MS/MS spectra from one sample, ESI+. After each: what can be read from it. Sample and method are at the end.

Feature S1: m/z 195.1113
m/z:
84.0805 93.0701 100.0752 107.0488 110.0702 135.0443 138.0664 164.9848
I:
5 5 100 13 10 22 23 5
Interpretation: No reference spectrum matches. No confident formula. Small ions: 93.0701 C7H9+, 84.0805 C5H10N+. tR 44 s.

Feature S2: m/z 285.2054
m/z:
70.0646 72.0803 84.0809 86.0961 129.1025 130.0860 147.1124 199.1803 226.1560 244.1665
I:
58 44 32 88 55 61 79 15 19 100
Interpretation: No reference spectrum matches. No confident formula. Small ions: 86.0961 C5H12N+, 84.0809 C5H10N+, 72.0803 C4H10N+, 70.0646 C4H8N+. Often a marker: 86.0961 (leucine or isoleucine immonium), 84.0809 (lysine or pipecolate immonium), 70.0646 (proline immonium); isomers are possible. tR 178 s.

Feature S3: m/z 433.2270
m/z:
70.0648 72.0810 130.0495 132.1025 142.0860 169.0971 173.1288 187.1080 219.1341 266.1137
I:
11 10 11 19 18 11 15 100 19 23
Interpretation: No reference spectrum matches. No confident formula. Small ions: 132.1025 C6H14NO2+, 130.0495 C5H8NO3+, 72.0810 C4H10N+, 70.0648 C4H8N+. tR 182 s.

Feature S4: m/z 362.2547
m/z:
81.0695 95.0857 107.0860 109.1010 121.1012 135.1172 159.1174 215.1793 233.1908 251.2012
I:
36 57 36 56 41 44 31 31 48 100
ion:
[C6H9+] [C7H11+] [C8H11+] [C8H13+] [C9H13+] [C10H15+] [C12H15+] [C16H23+] [C16H25O+] [C16H27O2+]
Interpretation: Best ion formula, uncertain: C18H36NO6+. (p = 0.68). tR 233 s.
Candidates for C18H35NO6 [M+H]+, with the chance of each: O=C(O)CNC(=O)CCCCCCCC(O)C(O)CCCCCCO (in silico) (0.17); none of these (0.83)

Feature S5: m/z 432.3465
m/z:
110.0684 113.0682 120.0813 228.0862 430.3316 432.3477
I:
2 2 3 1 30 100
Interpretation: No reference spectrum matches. Candidate ion formulas, none certain: C27H46NO3+ (score 0.31, explains 65%). Small ions: 120.0813 C8H10N+. tR 246 s.

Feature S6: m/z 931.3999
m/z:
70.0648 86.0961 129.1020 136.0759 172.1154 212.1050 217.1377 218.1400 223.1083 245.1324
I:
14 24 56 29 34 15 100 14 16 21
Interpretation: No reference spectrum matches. No confident formula. Small ions: 86.0961 C5H12N+, 70.0648 C4H8N+. Often a marker: 86.0961 (leucine or isoleucine immonium); isomers are possible. tR 251 s.

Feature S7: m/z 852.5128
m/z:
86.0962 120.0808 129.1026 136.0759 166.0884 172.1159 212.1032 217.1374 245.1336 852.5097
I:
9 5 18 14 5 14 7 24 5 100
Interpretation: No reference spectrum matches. No confident formula. Small ions: 129.1026 C6H13N2O+, 120.0808 C8H10N+, 86.0962 C5H12N+. Often a marker: 120.0808 (phenylalanine immonium), 86.0962 (leucine or isoleucine immonium); isomers are possible. tR 254 s.

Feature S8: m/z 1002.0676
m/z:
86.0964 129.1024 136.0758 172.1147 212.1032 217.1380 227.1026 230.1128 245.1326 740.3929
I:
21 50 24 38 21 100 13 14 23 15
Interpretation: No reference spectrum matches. No confident formula. Small ions: 86.0964 C5H12N+. Often a marker: 86.0964 (leucine or isoleucine immonium); isomers are possible. tR 258 s.

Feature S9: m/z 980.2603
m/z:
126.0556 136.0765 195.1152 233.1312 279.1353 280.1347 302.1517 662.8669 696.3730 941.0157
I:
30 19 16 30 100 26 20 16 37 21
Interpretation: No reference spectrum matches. No confident formula. Small ions: 136.0765 C8H10NO+, 126.0556 C6H8NO2+. Often a marker: 136.0765 (tyrosine immonium); isomers are possible. tR 264 s.

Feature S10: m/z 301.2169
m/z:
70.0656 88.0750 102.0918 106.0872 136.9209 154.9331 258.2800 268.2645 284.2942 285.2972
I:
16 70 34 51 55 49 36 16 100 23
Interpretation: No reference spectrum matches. No confident formula. Small ions: 88.0750 C4H10NO+, 70.0656 C4H8N+. Often a marker: 70.0656 (proline immonium); isomers are possible. tR 356 s.

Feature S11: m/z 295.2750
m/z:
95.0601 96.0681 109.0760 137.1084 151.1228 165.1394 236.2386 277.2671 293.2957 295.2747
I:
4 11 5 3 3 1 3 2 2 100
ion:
[C5H7N2+] - [C6H9N2+] [C8H13N2+] [C9H15N2+] [C10H17N2+] [C16H30N+] - - [precursor]
Interpretation: Best ion formula, uncertain: C18H35N2O+. This scan alone may not settle the call. (p = 0.70). tR 400 s.

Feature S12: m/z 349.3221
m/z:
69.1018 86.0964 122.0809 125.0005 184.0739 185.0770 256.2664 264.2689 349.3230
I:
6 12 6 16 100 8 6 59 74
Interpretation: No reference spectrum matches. No confident formula. Small ions: 122.0809 C4H12NO3+, 86.0964 C5H12N+. tR 453 s.

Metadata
Sample origin: Homo sapiens
MS platform: maXis
Study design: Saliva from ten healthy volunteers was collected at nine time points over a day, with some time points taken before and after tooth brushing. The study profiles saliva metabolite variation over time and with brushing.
Extract: methanol
Material: saliva
Treatment: before tooth brushing
Time: time point 1
Project: SEED - Saliva Metabolomics
